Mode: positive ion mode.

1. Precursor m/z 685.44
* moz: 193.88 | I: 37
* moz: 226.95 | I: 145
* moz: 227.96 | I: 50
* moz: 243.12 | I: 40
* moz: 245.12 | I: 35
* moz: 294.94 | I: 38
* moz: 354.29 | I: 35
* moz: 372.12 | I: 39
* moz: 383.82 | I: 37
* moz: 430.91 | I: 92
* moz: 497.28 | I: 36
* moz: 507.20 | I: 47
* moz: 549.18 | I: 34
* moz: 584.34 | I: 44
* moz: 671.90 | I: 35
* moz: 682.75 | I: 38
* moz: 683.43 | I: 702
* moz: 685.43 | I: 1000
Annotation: Tentative composition C42H63NaO4P+. This ion alone may not settle the call. RT 694 s.

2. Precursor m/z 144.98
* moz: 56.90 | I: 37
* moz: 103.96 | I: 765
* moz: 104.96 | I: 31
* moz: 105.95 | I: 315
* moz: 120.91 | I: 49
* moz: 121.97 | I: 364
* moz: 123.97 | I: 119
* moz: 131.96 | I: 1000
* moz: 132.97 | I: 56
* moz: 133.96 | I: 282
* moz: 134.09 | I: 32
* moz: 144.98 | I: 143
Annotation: Likely inorganic or metal-containing ion. RT 696 s.

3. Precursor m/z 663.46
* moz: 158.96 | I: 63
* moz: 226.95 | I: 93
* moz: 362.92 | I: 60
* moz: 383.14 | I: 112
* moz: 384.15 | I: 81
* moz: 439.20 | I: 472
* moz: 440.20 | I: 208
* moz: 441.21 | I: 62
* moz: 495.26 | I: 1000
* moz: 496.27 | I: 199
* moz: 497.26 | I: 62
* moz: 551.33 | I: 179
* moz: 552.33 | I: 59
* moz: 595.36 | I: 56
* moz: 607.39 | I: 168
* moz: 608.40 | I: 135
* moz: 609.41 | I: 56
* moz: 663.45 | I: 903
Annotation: Tentative composition C42H64O4P+. A better scan would help confirm this. RT 697 s.
Candidates for C42H63O4P [M+H]+, with the chance of each: 0.22 Tris(2,4-di-tert-butylphenyl)phosphate, CC(C)(C)c1ccc(OP(=O)(Oc2ccc(C(C)(C)C)cc2C(C)(C)C)Oc2ccc(C(C)(C)C)cc2C(C)(C)C)c(C(C)(C)C)c1; 0.78 none of these

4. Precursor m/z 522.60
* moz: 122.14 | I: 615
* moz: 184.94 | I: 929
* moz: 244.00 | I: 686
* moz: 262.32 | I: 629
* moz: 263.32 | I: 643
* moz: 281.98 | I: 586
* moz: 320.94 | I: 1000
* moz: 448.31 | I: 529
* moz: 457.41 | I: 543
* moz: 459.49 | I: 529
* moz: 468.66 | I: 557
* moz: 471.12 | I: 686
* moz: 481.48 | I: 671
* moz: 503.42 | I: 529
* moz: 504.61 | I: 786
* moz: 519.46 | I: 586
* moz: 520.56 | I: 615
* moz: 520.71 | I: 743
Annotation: Tentative composition C36H76N+. A better scan would help confirm this. RT 698 s.

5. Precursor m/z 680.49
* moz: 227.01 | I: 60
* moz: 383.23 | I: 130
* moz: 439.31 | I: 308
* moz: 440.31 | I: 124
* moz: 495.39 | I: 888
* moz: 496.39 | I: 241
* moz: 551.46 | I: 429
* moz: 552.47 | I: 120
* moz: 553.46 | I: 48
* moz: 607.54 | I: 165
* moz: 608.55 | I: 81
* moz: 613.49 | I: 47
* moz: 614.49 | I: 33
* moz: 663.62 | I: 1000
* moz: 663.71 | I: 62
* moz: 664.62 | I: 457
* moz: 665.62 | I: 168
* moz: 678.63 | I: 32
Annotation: Tentative composition C42H67NO4P+. A better scan would help confirm this. RT 699 s.

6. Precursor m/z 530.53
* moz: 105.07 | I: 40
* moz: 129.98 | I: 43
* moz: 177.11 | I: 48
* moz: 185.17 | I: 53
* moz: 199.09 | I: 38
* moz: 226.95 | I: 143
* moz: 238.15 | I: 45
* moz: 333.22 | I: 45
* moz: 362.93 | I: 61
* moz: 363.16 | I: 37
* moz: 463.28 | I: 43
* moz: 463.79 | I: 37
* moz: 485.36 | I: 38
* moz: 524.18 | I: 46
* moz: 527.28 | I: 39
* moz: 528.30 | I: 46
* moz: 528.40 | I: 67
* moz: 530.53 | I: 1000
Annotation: Tentative composition C34H69NNaO+. This ion alone may not settle the call. RT 707 s.

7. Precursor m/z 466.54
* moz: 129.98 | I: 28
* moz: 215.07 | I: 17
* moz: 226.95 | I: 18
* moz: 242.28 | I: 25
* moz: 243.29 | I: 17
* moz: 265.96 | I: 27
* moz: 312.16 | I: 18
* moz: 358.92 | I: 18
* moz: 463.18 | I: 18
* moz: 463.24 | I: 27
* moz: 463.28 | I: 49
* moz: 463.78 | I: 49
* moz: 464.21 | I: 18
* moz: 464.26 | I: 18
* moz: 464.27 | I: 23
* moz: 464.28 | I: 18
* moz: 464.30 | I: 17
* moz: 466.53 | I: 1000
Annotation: Tentative composition C32H68N+. A better scan would help confirm this. RT 713 s.

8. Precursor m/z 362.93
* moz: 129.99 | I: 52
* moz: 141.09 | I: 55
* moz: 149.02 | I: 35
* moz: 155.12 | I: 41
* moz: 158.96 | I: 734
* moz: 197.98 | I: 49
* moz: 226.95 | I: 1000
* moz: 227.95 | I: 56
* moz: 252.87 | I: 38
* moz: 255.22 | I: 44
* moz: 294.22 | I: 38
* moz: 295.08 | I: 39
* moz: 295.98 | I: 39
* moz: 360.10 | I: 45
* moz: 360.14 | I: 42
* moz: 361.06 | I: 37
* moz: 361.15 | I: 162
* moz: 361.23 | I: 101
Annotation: Likely inorganic or metal-containing ion. RT 724 s.

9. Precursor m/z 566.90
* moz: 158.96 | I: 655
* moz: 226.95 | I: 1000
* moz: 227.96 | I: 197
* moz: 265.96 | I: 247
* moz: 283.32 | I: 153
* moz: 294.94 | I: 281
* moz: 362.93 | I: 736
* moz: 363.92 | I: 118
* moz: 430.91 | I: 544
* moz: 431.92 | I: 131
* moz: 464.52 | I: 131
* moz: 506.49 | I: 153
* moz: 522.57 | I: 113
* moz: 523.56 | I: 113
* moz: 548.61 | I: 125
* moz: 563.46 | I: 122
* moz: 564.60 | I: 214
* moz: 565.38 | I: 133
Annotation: Likely inorganic or metal-containing ion. A better scan would help confirm this. RT 725 s.

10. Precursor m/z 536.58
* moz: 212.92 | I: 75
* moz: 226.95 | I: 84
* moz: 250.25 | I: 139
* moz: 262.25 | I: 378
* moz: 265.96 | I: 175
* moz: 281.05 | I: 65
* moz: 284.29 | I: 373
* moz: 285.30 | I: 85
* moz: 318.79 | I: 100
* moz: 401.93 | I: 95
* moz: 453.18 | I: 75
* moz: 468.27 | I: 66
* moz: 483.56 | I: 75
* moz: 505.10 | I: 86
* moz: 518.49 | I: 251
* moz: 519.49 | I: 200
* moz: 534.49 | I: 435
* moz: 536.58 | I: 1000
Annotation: Tentative composition C36H74NO+. A better scan would help confirm this. RT 726 s.

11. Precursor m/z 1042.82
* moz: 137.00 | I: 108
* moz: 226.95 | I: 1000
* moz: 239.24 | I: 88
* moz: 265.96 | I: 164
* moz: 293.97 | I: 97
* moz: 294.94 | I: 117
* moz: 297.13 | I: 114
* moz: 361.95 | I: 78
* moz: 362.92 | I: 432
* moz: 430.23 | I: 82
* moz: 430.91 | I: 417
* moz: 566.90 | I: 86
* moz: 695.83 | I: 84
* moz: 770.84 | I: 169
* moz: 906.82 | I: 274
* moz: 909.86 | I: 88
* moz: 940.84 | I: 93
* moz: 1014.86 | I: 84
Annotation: Tentative composition C64H109NNaO8+. This ion alone may not settle the call. RT 735 s.

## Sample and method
Source: Cyanobacteria
Instrument: maXis
Preparation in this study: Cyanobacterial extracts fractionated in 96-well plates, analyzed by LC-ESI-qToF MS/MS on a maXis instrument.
Method: LC-ESI-qToF MS/MS, maXis
Title: Cyanobacteria
